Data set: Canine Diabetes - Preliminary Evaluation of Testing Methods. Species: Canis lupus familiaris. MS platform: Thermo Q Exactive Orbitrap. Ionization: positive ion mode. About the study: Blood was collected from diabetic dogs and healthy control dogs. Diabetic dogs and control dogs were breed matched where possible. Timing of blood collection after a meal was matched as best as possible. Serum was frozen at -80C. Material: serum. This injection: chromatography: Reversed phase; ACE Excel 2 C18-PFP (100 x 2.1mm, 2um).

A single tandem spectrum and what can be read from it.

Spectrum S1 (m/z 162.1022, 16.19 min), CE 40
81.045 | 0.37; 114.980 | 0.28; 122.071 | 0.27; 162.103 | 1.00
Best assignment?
C9H12N3+; most likely C9H11N3 as [M+H]+. No structure assigned.
Peak assignments: 162.103: precursor; 122.071: C6H8N3+ (loss of C3H4); 81.045: C4H5N2+ (loss of C5H7N)
